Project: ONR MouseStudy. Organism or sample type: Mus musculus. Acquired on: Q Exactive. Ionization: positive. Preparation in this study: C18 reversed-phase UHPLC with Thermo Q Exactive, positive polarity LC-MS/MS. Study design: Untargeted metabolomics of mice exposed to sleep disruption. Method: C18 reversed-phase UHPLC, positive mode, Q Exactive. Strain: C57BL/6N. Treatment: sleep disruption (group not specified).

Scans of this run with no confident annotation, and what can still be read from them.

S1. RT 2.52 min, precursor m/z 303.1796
very strong at m/z 203.1431 [C14H19O+]	115.0754 [C6H11O2+]	159.1169 [C12H15+].
strong at m/z 119.0855 [C9H11+].
medium at m/z 221.1538 [C14H21O2+ (CH6O4 lost)]	204.1465	73.0651 [C4H9O+]	69.0702 [C5H9+]	231.1380 [C15H19O2+ (H8O4 lost)]	97.0649 [C6H9O+]	180.1017	160.1203	163.1119 [C11H15O+]	161.1326 [C12H17+].
Call: Ion C15H27O6+, likely [M+H]+ of C15H26O6; structure open. Confidence 0.75.

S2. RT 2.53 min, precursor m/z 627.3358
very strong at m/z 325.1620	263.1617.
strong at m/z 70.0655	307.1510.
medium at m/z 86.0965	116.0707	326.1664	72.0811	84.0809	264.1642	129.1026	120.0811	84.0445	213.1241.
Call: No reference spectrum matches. Formula: undetermined. Fragments with one fitting formula: 129.1026 C6H13N2O+, 120.0811 C8H10N+, 116.0707 C5H10NO2+, 86.0965 C5H12N+, 84.0809 C5H10N+, 84.0445 C4H6NO+, 72.0811 C4H10N+, 70.0655 C4H8N+. Often a marker: 86.0965 (leucine or isoleucine immonium), 70.0655 (proline immonium); isomers are possible.

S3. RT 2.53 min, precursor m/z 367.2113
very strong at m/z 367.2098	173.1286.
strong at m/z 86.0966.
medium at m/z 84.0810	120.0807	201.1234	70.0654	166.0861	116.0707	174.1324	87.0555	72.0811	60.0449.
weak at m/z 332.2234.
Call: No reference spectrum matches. Formula: undetermined. Fragments with one fitting formula: 120.0807 C8H10N+, 116.0707 C5H10NO2+, 87.0555 C3H7N2O+, 86.0966 C5H12N+, 84.0810 C5H10N+, 72.0811 C4H10N+, 70.0654 C4H8N+, 60.0449 C2H6NO+. Often a marker: 120.0807 (phenylalanine immonium), 86.0966 (leucine or isoleucine immonium), 84.0810 (lysine or pipecolate immonium); isomers are possible.

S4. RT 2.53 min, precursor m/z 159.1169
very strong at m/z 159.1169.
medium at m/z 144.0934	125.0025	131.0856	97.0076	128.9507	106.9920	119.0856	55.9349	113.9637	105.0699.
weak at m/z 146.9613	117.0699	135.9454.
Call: Best ion formula, uncertain: C12H15+.

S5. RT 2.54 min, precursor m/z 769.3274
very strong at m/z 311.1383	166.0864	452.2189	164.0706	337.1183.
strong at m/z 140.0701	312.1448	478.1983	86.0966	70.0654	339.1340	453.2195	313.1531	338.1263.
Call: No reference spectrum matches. Formula: undetermined. Fragments with one fitting formula: 86.0966 C5H12N+, 70.0654 C4H8N+. Often a marker: 86.0966 (leucine or isoleucine immonium), 70.0654 (proline immonium); isomers are possible.

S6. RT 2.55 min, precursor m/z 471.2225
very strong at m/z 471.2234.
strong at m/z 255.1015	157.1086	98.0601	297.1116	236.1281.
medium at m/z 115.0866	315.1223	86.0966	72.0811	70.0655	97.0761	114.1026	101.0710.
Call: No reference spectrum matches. Formula: undetermined. Fragments with one fitting formula: 115.0866 C5H11N2O+, 114.1026 C5H12N3+, 101.0710 C4H9N2O+, 98.0601 C5H8NO+, 97.0761 C5H9N2+, 86.0966 C5H12N+, 72.0811 C4H10N+, 70.0655 C4H8N+. Often a marker: 86.0966 (leucine or isoleucine immonium), 70.0655 (proline immonium); isomers are possible.

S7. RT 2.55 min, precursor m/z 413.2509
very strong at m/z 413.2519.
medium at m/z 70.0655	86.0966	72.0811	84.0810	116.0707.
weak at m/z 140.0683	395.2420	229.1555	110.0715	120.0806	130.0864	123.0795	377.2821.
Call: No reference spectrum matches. Formula: undetermined. Mass differences fit H2O to 395.2420. Fragments with one fitting formula: 130.0864 C6H12NO2+, 120.0806 C8H10N+, 116.0707 C5H10NO2+, 86.0966 C5H12N+, 84.0810 C5H10N+, 72.0811 C4H10N+, 70.0655 C4H8N+. Often a marker: 120.0806 (phenylalanine immonium), 86.0966 (leucine or isoleucine immonium), 84.0810 (lysine or pipecolate immonium); isomers are possible.

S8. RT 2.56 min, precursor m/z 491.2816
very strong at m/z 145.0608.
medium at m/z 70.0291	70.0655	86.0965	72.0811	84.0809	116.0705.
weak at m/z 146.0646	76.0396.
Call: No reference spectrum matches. Ranked ion formulas (unconfirmed): C20H39N6O8+ (score 0.14, explains 96%). Fragments with one fitting formula: 145.0608 C5H9N2O3+, 116.0705 C5H10NO2+, 86.0965 C5H12N+, 84.0809 C5H10N+, 72.0811 C4H10N+, 70.0655 C4H8N+, 70.0291 C3H4NO+.

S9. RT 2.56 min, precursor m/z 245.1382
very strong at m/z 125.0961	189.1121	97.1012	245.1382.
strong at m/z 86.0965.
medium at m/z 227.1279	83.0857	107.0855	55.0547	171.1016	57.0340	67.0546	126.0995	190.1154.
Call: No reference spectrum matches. Formula: undetermined. Mass differences fit H2O to 227.1279, C6H10O5 to 83.0857. Fragments with one fitting formula: 125.0961 C8H13O+, 107.0855 C8H11+, 97.1012 C7H13+, 86.0965 C5H12N+, 83.0857 C6H11+, 67.0546 C5H7+, 57.0340 C3H5O+, 55.0547 C4H7+. Often a marker: 86.0965 (leucine or isoleucine immonium); isomers are possible.

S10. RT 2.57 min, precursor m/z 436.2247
very strong at m/z 436.2232 [C25H30N3O4+ (precursor)]	348.1230 [C21H18NO4+ (C4H12N2 lost)].
strong at m/z 419.1964 [C25H27N2O4+ (NH3 lost)].
medium at m/z 86.0966 [C5H12N+]	291.0643 [C18H11O4+]	72.0811 [C4H10N+]	349.1261	84.0809 [C5H10N+]	70.0655 [C4H8N+]	120.0809 [C8H10N+]	265.0858 [C17H13O3+]	420.2006	116.0706 [C5H10NO2+]	290.0811 [C18H12NO3+].
Call: Ion C25H30N3O4+, likely [M+H]+ of C25H29N3O4; structure open. Confidence 0.89.
Ranked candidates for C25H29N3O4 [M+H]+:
  Cadabicine, O=C1C=Cc2ccc(O)c(c2)Oc2ccc(cc2)C=CC(=O)NCCCNCCCCN1 (0.22)
  O=C1C=Cc2ccc(cc2)Oc2cc(ccc2O)C=CC(=O)NCCCNCCCCN1 (in silico) (0.06)
  something else (0.72)

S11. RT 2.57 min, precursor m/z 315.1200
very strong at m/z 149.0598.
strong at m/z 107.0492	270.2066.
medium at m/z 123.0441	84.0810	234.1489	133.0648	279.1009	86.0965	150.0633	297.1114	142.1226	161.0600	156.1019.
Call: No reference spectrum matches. Formula: undetermined. Fragments with one fitting formula: 156.1019 C8H14NO2+, 123.0441 C7H7O2+, 107.0492 C7H7O+, 86.0965 C5H12N+, 84.0810 C5H10N+. Often a marker: 84.0810 (lysine or pipecolate immonium); isomers are possible.

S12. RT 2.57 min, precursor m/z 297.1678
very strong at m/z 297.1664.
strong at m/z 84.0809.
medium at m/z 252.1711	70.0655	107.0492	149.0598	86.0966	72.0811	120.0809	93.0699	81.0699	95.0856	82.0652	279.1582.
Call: Reads as inorganic or metal-containing ion. This scan alone may not settle the call. Confidence 0.78.

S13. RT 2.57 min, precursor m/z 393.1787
very strong at m/z 294.1080 [C13H16N3O5+ (C5H9NO lost)]	183.0653 [C9H11O4+]	120.0808 [C8H10N+]	313.1518 [C13H21N4O5+ (C5H4O lost)].
strong at m/z 86.0966 [C5H12N+]	72.0812 [C4H10N+]	84.0809 [C5H10N+]	70.0655 [C4H8N+]	347.1713 [C17H23N4O4+ (CH2O2 lost)]	393.1839	110.0715 [C5H8N3+]	116.0707 [C5H10NO2+].
medium at m/z 156.0771 [C6H10N3O2+]	149.0237 [C8H5O3+].
Call: Best ion formula, uncertain: C18H25N4O6+. Confidence 0.78.

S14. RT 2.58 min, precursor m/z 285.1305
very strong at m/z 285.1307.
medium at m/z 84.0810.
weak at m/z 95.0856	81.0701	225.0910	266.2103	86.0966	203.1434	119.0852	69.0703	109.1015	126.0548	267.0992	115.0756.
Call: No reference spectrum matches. Formula: undetermined. Fragments with one fitting formula: 119.0852 C9H11+, 115.0756 C6H11O2+, 109.1015 C8H13+, 95.0856 C7H11+, 86.0966 C5H12N+, 84.0810 C5H10N+, 81.0701 C6H9+, 69.0703 C5H9+. Often a marker: 86.0966 (leucine or isoleucine immonium), 84.0810 (lysine or pipecolate immonium); isomers are possible.

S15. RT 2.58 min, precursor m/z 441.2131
very strong at m/z 441.2131 [C23H29N4O5+ (precursor)].
strong at m/z 98.0601 [C5H8NO+]	225.0911 [C15H13O2+].
medium at m/z 97.0761 [C5H9N2+]	267.1013 [C17H15O3+]	157.1085 [C6H13N4O+]	285.1116 [C17H17O4+]	115.0866 [C5H11N2O+]	114.1026 [C5H12N3+]	72.0811 [C4H10N+]	226.0946	140.0818 [C6H10N3O+].
weak at m/z 70.0654 [C4H8N+]	55.0547 [C4H7+].
Call: Ion C23H29N4O5+, likely [M+H]+ of C23H28N4O5; structure open. Confidence 0.77.
Ranked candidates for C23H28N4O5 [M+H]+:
  N=C(N)NCCCCNC(=O)C1c2cc(CCC(=O)O)ccc2OC1c1ccc(O)cc1 (in silico) (0.13)
  N=C(N)NCCCCNC(=O)C1C(c2ccc(O)cc2)C(C(=O)O)C1c1ccc(O)cc1 (in silico) (0.03)
  something else (0.84)

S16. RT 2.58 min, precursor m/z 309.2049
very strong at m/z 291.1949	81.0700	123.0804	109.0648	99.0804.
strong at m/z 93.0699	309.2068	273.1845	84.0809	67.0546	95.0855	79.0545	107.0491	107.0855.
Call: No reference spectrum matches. Formula: undetermined. Mass differences fit H2O to 291.1949, 2 H2O to 273.1845. Fragments with one fitting formula: 109.0648 C7H9O+, 107.0855 C8H11+, 99.0804 C6H11O+, 95.0855 C7H11+, 93.0699 C7H9+, 84.0809 C5H10N+, 81.0700 C6H9+, 79.0545 C6H7+, 67.0546 C5H7+. Often a marker: 84.0809 (lysine or pipecolate immonium); isomers are possible.

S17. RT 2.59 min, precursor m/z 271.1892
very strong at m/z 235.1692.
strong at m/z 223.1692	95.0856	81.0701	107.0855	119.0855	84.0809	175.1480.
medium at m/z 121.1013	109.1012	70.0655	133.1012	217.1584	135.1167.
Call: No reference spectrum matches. Formula: undetermined. Mass differences fit 2 H2O to 235.1692, 3 H2O to 217.1584. Fragments with one fitting formula: 135.1167 C10H15+, 109.1012 C8H13+, 107.0855 C8H11+, 95.0856 C7H11+, 84.0809 C5H10N+, 81.0701 C6H9+, 70.0655 C4H8N+. Often a marker: 84.0809 (lysine or pipecolate immonium), 70.0655 (proline immonium); isomers are possible.

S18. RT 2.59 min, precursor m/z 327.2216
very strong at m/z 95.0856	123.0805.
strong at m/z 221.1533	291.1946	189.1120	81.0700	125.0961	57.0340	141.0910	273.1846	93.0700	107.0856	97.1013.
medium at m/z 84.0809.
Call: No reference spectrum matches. Formula: undetermined. Fragments with one fitting formula: 125.0961 C8H13O+, 123.0805 C8H11O+, 107.0856 C8H11+, 97.1013 C7H13+, 95.0856 C7H11+, 93.0700 C7H9+, 84.0809 C5H10N+, 81.0700 C6H9+, 57.0340 C3H5O+. Often a marker: 84.0809 (lysine or pipecolate immonium); isomers are possible.

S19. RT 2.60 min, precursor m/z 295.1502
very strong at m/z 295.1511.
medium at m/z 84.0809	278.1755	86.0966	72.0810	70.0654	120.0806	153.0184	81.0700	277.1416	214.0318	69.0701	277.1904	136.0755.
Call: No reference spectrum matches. Formula: undetermined. Fragments with one fitting formula: 86.0966 C5H12N+, 84.0809 C5H10N+, 81.0700 C6H9+, 72.0810 C4H10N+, 70.0654 C4H8N+, 69.0701 C5H9+. Often a marker: 86.0966 (leucine or isoleucine immonium), 84.0809 (lysine or pipecolate immonium), 70.0654 (proline immonium); isomers are possible.

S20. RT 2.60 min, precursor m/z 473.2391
very strong at m/z 473.2391 [C24H33N4O6+ (precursor)]	114.1026 [C5H12N3+].
strong at m/z 72.0811 [C4H10N+]	131.1292 [C5H15N4+]	297.1116 [C18H17O4+]	86.0966 [C5H12N+].
medium at m/z 70.0654 [C4H8N+]	255.1015 [C16H15O3+]	84.0809 [C5H10N+]	315.1219 [C18H19O5+]	97.0762 [C5H9N2+]	60.0561	120.0806 [C8H10N+]	116.0707 [C5H10NO2+].
Call: Ion C24H33N4O6+, likely [M+H]+ of C24H32N4O6; structure open. This scan alone may not settle the call. Confidence 0.88.

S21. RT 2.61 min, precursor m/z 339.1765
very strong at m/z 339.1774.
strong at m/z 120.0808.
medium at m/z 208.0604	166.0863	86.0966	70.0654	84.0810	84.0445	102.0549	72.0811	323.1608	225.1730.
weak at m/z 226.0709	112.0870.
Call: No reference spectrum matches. Formula: undetermined. Fragments with one fitting formula: 120.0808 C8H10N+, 102.0549 C4H8NO2+, 86.0966 C5H12N+, 84.0810 C5H10N+, 84.0445 C4H6NO+, 72.0811 C4H10N+, 70.0654 C4H8N+. Often a marker: 120.0808 (phenylalanine immonium), 86.0966 (leucine or isoleucine immonium), 84.0810 (lysine or pipecolate immonium); isomers are possible.

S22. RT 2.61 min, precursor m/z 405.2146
very strong at m/z 246.1237 [C13H16N3O2+]	187.0867 [C11H11N2O+]	86.0966 [C5H12N+]	132.0808 [C9H10N+]	274.1183 [C14H16N3O3+]	115.0503 [C4H7N2O2+].
strong at m/z 116.0705 [C5H10NO2+]	70.0655 [C4H8N+]	84.0809 [C5H10N+]	218.1392 [C10H20NO4+]	86.0602 [C4H8NO+]	72.0812 [C4H10N+].
medium at m/z 104.0706 [C4H10NO2+]	244.1175 [C11H18NO5+].
Call: Ion C20H29N4O5+, likely [M+H]+ of C20H28N4O5; structure open. Likely class: Carboxylic acids and derivatives. Confidence 0.95.
Ranked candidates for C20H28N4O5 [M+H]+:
  CCC(C)C(NC(=O)C(Cc1c[nH]c2ccccc12)NC(=O)C(N)CO)C(=O)O (0.22)
  CC(C)CC(NC(=O)C(Cc1c[nH]c2ccccc12)NC(=O)C(N)CO)C(=O)O (0.09)
  something else (0.69)

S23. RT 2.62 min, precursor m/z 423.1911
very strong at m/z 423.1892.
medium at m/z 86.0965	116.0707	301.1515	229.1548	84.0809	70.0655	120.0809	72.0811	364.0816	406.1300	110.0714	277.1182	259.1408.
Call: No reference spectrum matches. Formula: undetermined. Fragments with one fitting formula: 120.0809 C8H10N+, 116.0707 C5H10NO2+, 86.0965 C5H12N+, 84.0809 C5H10N+, 72.0811 C4H10N+, 70.0655 C4H8N+. Often a marker: 120.0809 (phenylalanine immonium), 86.0965 (leucine or isoleucine immonium), 84.0809 (lysine or pipecolate immonium); isomers are possible.

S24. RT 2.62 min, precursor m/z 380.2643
very strong at m/z 291.1951 [C18H27O3+ (H11NO4 lost)]	155.1067 [C9H15O2+].
strong at m/z 95.0856 [C7H11+]	81.0701 [C6H9+]	109.1012 [C8H13+]	57.0340 [C3H5O+]	97.0648 [C6H9O+]	193.1223 [C12H17O2+]	107.0855 [C8H11+]	86.0965	309.2055 [C18H29O4+ (H9NO3 lost)]	273.1844	123.0804 [C8H11O+]	111.0805 [C7H11O+].
Call: Best ion formula, uncertain: C18H38NO7+. Confidence 0.78.

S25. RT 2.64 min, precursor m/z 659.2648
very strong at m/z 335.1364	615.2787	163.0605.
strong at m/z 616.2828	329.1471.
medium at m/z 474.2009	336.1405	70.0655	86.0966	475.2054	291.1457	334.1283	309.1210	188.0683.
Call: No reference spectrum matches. Ranked ion formulas (unconfirmed): C29H43N2O15+ (score 0.08, explains 93%). Fragments with one fitting formula: 86.0966 C5H12N+, 70.0655 C4H8N+. Often a marker: 86.0966 (leucine or isoleucine immonium), 70.0655 (proline immonium); isomers are possible.

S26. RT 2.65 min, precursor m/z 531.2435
very strong at m/z 70.0655 [C4H8N+]	157.1086 [C6H13N4O+]	531.2421 [C26H35N4O8+ (precursor)]	86.0965 [C5H12N+].
strong at m/z 98.0601 [C5H8NO+]	72.0811 [C4H10N+]	84.0810 [C5H10N+]	116.0705 [C5H10NO2+]	115.0867 [C5H11N2O+]	357.1342 [C20H21O6+]	120.0808 [C8H10N+].
medium at m/z 140.0686 [C5H8N4O+•]	375.1458	110.0713 [C5H8N3+].
Call: Best ion formula, uncertain: C26H35N4O8+. Confidence 0.50.

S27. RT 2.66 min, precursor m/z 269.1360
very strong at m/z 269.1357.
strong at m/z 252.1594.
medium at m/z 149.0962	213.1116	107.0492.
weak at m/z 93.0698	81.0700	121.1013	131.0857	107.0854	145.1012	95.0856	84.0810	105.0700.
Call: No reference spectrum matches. Formula: undetermined. Fragments with one fitting formula: 145.1012 C11H13+, 131.0857 C10H11+, 107.0854 C8H11+, 105.0700 C8H9+, 95.0856 C7H11+, 93.0698 C7H9+, 84.0810 C5H10N+, 81.0700 C6H9+.

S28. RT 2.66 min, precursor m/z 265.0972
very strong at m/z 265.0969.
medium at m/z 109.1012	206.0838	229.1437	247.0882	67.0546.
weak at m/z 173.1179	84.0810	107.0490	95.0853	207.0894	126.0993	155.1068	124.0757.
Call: Best ion formula, uncertain: C16H13N2O2+.

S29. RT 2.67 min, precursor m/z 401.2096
very strong at m/z 72.0811 [C4H10N+]	401.2095 [C22H29N2O5+ (precursor)]	220.1335 [C13H18NO2+]	236.1281 [C13H18NO3+]	207.1131 [C11H15N2O2+]	237.1596 [C13H21N2O2+]	140.0682	253.1543 [C13H21N2O3+].
strong at m/z 70.0654 [C4H8N+]	116.0706 [C5H10NO2+]	86.0965 [C5H12N+]	120.0808 [C8H10N+]	130.0500 [C5H8NO3+]	84.0809 [C5H10N+].
Call: Ion C22H29N2O5+, likely [M+H]+ of C22H28N2O5; structure open. Confidence 0.77.
Ranked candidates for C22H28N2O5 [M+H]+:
  O=C(CCc1ccc(O)cc1)NCCCCNC(=O)CCc1ccc(O)c(O)c1 (in silico) (0.09)
  O=C(CCc1cccc(O)c1)NCCCCNC(=O)CCc1ccc(O)c(O)c1 (in silico) (0.03)
  something else (0.88)
